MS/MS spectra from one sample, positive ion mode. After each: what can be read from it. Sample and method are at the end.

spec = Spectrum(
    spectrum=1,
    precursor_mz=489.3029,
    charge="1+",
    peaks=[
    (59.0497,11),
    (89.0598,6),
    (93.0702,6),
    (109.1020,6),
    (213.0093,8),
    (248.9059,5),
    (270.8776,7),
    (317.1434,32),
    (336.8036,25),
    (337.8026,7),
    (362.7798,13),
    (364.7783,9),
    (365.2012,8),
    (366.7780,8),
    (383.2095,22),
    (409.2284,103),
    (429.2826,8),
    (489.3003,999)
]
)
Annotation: By mass alone: 109.1020 C8H13+, 93.0702 C7H9+, 89.0598 C4H9O2+, 59.0497 C3H7O+. No formula scored well. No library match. Eluted at 28.2 min.

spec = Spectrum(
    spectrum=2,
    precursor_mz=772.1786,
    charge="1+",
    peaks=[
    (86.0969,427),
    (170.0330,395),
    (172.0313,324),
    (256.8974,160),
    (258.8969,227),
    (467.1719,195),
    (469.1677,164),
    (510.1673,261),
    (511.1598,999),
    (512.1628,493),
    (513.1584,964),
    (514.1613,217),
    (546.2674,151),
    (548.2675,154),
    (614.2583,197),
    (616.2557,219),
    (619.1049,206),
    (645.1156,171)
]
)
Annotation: By mass alone: 86.0969 C5H12N+. Commonly read as 86.0969 (leucine or isoleucine immonium), though other structures fit. No formula scored well. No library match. Eluted at 27.9 min.

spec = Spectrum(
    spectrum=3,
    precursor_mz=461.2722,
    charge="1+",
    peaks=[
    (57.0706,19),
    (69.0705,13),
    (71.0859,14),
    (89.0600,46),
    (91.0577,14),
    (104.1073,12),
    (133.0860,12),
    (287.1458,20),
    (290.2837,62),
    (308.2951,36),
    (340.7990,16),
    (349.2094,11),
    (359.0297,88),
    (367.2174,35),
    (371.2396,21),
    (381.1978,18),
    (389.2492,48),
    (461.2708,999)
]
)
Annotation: Best ion formula, uncertain: C21H42NaO9+. This spectrum alone may not be enough to confirm it. Eluted at 27.9 min.

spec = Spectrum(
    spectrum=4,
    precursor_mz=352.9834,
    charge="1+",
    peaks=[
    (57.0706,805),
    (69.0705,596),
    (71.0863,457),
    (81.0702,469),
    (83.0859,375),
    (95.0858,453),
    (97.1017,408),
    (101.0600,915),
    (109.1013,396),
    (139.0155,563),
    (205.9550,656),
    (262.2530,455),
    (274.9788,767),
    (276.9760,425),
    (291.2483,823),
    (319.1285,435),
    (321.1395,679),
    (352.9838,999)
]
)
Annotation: By mass alone: 109.1013 C8H13+, 101.0600 C5H9O2+, 97.1017 C7H13+, 95.0858 C7H11+, 83.0859 C6H11+, 81.0702 C6H9+, 71.0863 C5H11+, 69.0705 C5H9+, 57.0706 C4H9+. No formula scored well. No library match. Eluted at 27.9 min.

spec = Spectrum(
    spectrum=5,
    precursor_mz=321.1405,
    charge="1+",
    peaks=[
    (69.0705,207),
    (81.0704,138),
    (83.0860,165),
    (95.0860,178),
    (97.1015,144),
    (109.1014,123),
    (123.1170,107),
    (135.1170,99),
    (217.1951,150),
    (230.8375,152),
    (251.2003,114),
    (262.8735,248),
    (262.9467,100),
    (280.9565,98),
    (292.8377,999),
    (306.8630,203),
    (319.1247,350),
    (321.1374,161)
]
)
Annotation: By mass alone: 135.1170 C10H15+, 123.1170 C9H15+, 109.1014 C8H13+, 97.1015 C7H13+, 95.0860 C7H11+, 83.0860 C6H11+, 81.0704 C6H9+, 69.0705 C5H9+. No formula scored well. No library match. Eluted at 28.0 min.

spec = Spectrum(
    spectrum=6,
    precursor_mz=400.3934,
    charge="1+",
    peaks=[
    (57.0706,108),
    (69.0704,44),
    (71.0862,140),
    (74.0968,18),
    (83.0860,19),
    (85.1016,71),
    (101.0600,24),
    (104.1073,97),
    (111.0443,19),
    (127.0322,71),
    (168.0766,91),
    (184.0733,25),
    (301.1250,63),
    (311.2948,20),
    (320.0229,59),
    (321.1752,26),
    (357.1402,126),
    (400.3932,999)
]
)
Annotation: By mass alone: 168.0766 C7H10N3O2+, 111.0443 C6H7O2+, 104.1073 C5H14NO+, 101.0600 C5H9O2+, 85.1016 C6H13+, 83.0860 C6H11+, 74.0968 C4H12N+, 71.0862 C5H11+, 69.0704 C5H9+, 57.0706 C4H9+. Commonly read as 104.1073 (choline), though other structures fit. No formula scored well. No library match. Eluted at 28.1 min.

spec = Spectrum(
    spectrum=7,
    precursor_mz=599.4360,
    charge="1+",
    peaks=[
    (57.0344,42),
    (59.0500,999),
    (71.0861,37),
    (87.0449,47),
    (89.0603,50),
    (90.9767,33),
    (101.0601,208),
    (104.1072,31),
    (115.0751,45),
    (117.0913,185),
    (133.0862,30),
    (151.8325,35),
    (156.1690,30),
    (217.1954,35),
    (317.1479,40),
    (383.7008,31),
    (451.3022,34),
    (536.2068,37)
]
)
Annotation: Tentatively CC(O)COC(C)COC(C)COC(C)COC(C)COCC(C)OCC(C)OCC(C)OCC(C)OCC(C)O or a related isomer (C30H62O11, [M+H]+). Likely class: Organooxygen compounds. Confidence 0.52. Eluted at 27.9 min.
Possible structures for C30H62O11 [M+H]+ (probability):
- 0.30 PPG (10), CC(O)COC(C)COC(C)COC(C)COC(C)COC(C)COC(C)COC(C)COC(C)COC(C)CO
- 0.13 CC(O)COC(C)COC(C)COC(C)COC(C)COCC(C)OCC(C)OCC(C)OCC(C)OCC(C)O
- 0.57 other
Peaks:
- 57.0344 C3H5O+
- 59.0500 C3H7O+
- 87.0449 C4H7O2+
- 89.0603 C4H9O2+
- 101.0601 C5H9O2+
- 115.0751 C6H11O2+
- 117.0913 C6H13O2+

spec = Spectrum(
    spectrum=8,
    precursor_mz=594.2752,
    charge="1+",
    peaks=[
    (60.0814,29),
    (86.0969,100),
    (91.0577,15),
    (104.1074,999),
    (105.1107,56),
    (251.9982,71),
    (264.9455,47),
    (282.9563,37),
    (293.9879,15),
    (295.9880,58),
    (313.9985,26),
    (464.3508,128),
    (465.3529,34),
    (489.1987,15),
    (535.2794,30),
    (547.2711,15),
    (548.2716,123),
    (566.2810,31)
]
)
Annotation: Precursor loses CH2O2 to 548.2716. By mass alone: 104.1074 C5H14NO+, 86.0969 C5H12N+. Commonly read as 104.1074 (choline), though other structures fit. No formula scored well. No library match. Eluted at 27.7 min.

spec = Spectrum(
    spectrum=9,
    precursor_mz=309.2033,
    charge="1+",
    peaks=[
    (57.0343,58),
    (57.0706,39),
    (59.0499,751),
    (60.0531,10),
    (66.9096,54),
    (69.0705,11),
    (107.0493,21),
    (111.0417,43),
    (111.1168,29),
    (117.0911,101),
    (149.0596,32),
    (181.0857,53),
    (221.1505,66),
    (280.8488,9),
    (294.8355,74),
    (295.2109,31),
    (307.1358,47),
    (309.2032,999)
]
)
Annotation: Tentatively 2,2,4-Trimethyl-1,3-pentadienol diisobutyrate, CC(C)C(=O)OCC(C)(C)C(OC(=O)C(C)C)C(C)C (C16H30O4, [M+Na]+). Confidence 0.52. Eluted at 27.9 min.
Possible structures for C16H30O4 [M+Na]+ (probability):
- 0.52 2,2,4-Trimethyl-1,3-pentadienol diisobutyrate, CC(C)C(=O)OCC(C)(C)C(OC(=O)C(C)C)C(C)C
- 0.48 other
Peaks:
- 57.0343 C3H5O+
- 57.0706 C4H9+
- 59.0499 C3H7O+
- 111.0417 C4H8NaO2+
- 117.0911 C6H13O2+
- 309.2032 C16H30NaO4+ (precursor)

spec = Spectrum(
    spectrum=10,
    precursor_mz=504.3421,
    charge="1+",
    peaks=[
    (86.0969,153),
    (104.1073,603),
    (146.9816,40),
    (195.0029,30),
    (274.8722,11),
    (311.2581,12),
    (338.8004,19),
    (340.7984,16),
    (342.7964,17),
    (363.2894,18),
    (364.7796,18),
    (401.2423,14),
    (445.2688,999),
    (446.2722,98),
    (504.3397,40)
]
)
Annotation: A weak lead: LPC O-16:0, C24H52NO6P, [M+Na]+. Confidence 0.64. Eluted at 27.9 min.
Peaks:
- 86.0969 C5H12N+
- 104.1073 C5H14NO+
- 146.9816 C2H5NaO4P+
- 445.2688 C21H43NaO6P+ loss of C3H9N
- 504.3397 C24H52NNaO6P+ (precursor)

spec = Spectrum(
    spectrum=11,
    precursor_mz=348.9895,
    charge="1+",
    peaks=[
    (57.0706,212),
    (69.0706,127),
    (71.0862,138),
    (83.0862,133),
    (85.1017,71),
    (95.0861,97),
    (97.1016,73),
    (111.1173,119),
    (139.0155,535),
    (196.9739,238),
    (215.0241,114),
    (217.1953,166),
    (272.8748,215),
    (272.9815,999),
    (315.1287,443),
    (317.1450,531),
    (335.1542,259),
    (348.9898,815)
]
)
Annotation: Best ion formula, uncertain: C9H18Cl3NaO4P+. Eluted at 27.9 min.

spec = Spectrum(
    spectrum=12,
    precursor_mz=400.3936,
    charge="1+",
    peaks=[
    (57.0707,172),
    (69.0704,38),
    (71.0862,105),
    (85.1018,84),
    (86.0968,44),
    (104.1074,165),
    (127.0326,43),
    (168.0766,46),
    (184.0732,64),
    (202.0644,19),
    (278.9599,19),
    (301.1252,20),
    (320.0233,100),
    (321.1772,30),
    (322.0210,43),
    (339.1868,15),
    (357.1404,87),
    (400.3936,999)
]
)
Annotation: By mass alone: 104.1074 C5H14NO+, 86.0968 C5H12N+, 85.1018 C6H13+, 71.0862 C5H11+, 69.0704 C5H9+. Commonly read as 104.1074 (choline), though other structures fit. No formula scored well. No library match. Eluted at 27.7 min.

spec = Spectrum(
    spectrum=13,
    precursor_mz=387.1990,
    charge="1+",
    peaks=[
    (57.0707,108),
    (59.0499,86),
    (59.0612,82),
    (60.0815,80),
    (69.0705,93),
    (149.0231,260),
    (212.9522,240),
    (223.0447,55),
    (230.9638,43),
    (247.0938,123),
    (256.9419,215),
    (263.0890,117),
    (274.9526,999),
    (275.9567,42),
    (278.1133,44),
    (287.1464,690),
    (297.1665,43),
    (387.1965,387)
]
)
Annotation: By mass alone: 69.0705 C5H9+, 60.0815 C3H10N+, 59.0499 C3H7O+. No formula scored well. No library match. Eluted at 27.8 min.

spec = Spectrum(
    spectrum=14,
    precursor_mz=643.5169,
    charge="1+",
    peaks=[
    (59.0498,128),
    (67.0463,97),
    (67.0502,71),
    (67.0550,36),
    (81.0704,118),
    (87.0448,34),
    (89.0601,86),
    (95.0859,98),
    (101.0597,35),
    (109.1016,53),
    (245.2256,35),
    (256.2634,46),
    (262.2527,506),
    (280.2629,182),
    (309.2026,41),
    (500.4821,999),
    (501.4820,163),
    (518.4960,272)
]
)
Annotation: Ion formula C36H72N2O5P+; adduct and structure open. Likely class: Sphingolipids. Confidence 0.92. Eluted at 27.8 min.
Peaks:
- 59.0498 C3H7O+
- 81.0704 C6H9+
- 95.0859 C7H11+
- 109.1016 C8H13+
- 256.2634 C16H34NO+
- 262.2527 C18H32N+
- 518.4960 C34H64NO2+

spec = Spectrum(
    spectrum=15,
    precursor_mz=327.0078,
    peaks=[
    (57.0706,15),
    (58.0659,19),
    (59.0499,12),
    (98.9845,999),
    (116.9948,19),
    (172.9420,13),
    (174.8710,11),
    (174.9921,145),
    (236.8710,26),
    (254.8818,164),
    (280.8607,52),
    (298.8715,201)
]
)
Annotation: Best ion formula, uncertain: C9H19Cl3O4P+. Likely class: Organic phosphoric acids and derivatives. Confidence 0.66. Eluted at 27.8 min.
Possible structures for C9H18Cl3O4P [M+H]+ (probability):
- 0.22 Tris(1-chloro-2-propyl)phosphate, CC(CCl)OP(=O)(OC(C)CCl)OC(C)CCl
- 0.78 other

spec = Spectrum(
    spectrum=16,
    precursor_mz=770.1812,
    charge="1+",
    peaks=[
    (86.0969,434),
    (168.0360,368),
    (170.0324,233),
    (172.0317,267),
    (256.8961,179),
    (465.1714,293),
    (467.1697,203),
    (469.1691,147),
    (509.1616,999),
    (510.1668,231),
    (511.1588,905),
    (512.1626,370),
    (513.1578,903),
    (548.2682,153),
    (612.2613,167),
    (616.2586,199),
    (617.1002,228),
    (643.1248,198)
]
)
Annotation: By mass alone: 86.0969 C5H12N+. Commonly read as 86.0969 (leucine or isoleucine immonium), though other structures fit. No formula scored well. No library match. Eluted at 27.7 min.

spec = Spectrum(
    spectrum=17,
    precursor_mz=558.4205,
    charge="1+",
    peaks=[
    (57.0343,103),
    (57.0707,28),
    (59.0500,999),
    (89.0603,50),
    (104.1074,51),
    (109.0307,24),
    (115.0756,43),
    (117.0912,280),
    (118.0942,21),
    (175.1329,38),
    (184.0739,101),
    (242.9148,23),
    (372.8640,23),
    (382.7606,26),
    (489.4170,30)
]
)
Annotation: Tentatively PPG (9), CC(O)COC(C)COC(C)COC(C)COC(C)COC(C)COC(C)COC(C)COC(C)CO (C27H56O10, [M+NH4]+). Likely class: Organooxygen compounds. Confidence 0.58. Eluted at 27.9 min.
Possible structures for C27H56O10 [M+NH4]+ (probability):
- 0.58 PPG (9), CC(O)COC(C)COC(C)COC(C)COC(C)COC(C)COC(C)COC(C)COC(C)CO
- 0.42 other
Peaks:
- 57.0343 C3H5O+
- 59.0500 C3H7O+
- 89.0603 C4H9O2+
- 115.0756 C6H11O2+
- 117.0912 C6H13O2+
- 184.0739 C9H12O4+•

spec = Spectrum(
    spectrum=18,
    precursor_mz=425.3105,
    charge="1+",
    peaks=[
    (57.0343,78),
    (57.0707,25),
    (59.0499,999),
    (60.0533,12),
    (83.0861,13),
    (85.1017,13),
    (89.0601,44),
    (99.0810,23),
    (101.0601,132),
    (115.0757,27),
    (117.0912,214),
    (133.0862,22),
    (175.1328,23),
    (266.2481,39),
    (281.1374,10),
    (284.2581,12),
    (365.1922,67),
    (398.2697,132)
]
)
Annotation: Likely PPG (7), CC(O)COC(C)COC(C)COC(C)COC(C)COC(C)COC(C)CO (C21H44O8, [M+H]+). Likely class: Organooxygen compounds. Confidence 0.71. Eluted at 28.1 min.
Possible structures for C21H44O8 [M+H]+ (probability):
- 0.71 PPG (7), CC(O)COC(C)COC(C)COC(C)COC(C)COC(C)COC(C)CO
- 0.29 other
Peaks:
- 57.0343 C3H5O+
- 59.0499 C3H7O+
- 89.0601 C4H9O2+ from *COC(C)CO
- 101.0601 C5H9O2+
- 117.0912 C6H13O2+

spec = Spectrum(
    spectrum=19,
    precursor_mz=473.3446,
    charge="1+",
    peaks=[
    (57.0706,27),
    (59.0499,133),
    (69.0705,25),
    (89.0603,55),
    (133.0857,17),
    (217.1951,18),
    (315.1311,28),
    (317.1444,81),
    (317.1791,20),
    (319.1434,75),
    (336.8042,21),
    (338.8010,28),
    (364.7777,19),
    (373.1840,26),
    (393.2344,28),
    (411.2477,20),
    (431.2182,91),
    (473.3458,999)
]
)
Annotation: By mass alone: 89.0603 C4H9O2+, 69.0705 C5H9+. Commonly read as 89.0603 (polyethylene glycol unit), though other structures fit. No formula scored well. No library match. Eluted at 28.2 min.

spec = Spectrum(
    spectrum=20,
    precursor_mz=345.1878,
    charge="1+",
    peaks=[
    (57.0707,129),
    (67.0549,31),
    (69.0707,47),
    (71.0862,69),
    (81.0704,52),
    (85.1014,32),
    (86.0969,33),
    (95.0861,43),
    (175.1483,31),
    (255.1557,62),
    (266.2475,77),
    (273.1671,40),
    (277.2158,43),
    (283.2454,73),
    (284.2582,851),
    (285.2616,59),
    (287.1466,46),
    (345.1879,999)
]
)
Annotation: By mass alone: 95.0861 C7H11+, 81.0704 C6H9+, 71.0862 C5H11+, 69.0707 C5H9+. No formula scored well. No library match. Eluted at 28.0 min.

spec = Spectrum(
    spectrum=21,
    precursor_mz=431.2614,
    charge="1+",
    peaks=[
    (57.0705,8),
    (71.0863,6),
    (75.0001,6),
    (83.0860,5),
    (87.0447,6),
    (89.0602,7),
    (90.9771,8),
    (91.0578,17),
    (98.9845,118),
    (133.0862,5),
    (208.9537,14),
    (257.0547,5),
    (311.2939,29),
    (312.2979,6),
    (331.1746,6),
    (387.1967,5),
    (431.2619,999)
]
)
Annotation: Likely formula C20H40O8 ([M+Na]+, ion C20H40NaO8+). Likely class: Carboxylic acids and derivatives. This ion alone may not settle the call. Confidence 0.89. Eluted at 28.0 min.
Peaks:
- 57.0705 C4H9+
- 71.0863 C5H11+
- 83.0860 C6H11+
- 87.0447 C4H7O2+
- 89.0602 C4H9O2+
- 133.0862 C6H13O3+
- 331.1746 C14H28NaO7+
- 431.2619 C20H40NaO8+ (precursor)

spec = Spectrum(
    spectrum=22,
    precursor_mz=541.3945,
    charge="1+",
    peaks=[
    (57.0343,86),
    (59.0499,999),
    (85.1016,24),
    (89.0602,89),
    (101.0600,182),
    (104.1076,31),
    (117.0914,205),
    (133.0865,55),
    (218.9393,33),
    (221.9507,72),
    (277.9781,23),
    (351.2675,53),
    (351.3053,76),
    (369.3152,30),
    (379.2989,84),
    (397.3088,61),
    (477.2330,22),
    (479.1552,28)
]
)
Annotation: Likely PPG (9), CC(O)COC(C)COC(C)COC(C)COC(C)COC(C)COC(C)COC(C)COC(C)CO or a close isomer (C27H56O10, [M+H]+). Likely class: Organooxygen compounds. Confidence 0.76. Eluted at 27.7 min.
Possible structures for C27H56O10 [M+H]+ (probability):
- 0.49 PPG (9), CC(O)COC(C)COC(C)COC(C)COC(C)COC(C)COC(C)COC(C)COC(C)CO
- 0.51 other
Peaks:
- 57.0343 C3H5O+
- 59.0499 C3H7O+
- 89.0602 C4H9O2+
- 101.0600 C5H9O2+
- 117.0914 C6H13O2+
- 133.0865 C6H13O3+

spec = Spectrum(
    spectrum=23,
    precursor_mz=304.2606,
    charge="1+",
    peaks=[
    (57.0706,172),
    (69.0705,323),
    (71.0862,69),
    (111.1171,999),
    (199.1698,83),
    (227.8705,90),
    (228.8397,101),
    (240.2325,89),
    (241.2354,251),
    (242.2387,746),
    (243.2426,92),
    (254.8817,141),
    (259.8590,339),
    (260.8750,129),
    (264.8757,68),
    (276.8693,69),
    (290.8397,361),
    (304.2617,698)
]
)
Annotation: By mass alone: 111.1171 C8H15+, 71.0862 C5H11+, 69.0705 C5H9+, 57.0706 C4H9+. No formula scored well. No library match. Eluted at 27.7 min.

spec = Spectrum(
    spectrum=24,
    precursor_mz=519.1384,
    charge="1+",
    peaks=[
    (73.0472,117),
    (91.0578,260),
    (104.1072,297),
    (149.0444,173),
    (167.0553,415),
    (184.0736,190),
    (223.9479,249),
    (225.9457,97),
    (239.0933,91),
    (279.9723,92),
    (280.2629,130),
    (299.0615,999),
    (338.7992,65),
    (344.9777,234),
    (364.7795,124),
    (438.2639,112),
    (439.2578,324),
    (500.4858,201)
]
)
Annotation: Likely metal adduct ion. A better scan would help confirm this. Confidence 0.78. Eluted at 27.9 min.

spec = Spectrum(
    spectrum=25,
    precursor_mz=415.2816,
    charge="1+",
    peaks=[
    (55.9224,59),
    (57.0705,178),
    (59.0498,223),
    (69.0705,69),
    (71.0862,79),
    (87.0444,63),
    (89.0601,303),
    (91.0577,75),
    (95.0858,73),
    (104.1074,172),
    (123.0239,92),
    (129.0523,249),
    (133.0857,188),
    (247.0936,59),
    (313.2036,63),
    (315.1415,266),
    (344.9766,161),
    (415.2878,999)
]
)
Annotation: Best ion formula, uncertain: C24H40NaO4+. A better scan would help confirm this. Confidence 0.72. Eluted at 28.0 min.
Peaks:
- 57.0705 C4H9+
- 59.0498 C3H7O+
- 69.0705 C5H9+
- 71.0862 C5H11+
- 87.0444 C4H7O2+
- 95.0858 C7H11+
- 129.0523 C4H10NaO3+
- 415.2878 C24H40NaO4+ (precursor)

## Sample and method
Organism: Bathymodiolus childressi
MS platform: Q Exactive
Preparation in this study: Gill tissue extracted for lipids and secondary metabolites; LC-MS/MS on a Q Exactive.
Material: gill tissue
Dataset: Bathymodiolus comp
